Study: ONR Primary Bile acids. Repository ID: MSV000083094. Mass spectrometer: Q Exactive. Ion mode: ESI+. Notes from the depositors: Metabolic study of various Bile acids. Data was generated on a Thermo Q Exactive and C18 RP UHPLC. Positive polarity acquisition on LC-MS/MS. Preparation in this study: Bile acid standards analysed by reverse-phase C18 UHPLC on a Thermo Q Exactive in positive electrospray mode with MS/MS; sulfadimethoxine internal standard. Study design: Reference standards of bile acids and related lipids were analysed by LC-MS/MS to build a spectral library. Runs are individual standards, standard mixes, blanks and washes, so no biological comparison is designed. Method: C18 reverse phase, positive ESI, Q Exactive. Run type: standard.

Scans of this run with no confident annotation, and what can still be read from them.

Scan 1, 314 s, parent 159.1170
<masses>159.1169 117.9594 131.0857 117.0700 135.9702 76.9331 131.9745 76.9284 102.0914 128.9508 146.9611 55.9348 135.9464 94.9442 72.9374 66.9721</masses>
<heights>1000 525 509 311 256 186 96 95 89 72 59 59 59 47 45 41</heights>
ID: Ion formula probably C12H15+. This ion alone may not settle the call.

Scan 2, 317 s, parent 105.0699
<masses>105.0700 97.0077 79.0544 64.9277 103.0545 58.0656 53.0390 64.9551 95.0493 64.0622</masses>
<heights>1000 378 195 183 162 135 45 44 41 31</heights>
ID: Composition C8H9+; not identified further.

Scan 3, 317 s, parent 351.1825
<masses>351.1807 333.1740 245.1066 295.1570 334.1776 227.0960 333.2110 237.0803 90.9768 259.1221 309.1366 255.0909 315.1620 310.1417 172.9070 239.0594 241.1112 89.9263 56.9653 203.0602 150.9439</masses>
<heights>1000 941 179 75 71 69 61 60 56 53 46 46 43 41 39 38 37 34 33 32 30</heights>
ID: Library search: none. Ranked ion formulas (unconfirmed): C19H28ClN2O2+ (score 0.10, explains 35%); C16H31O6S+ (score 0.09, explains 43%).
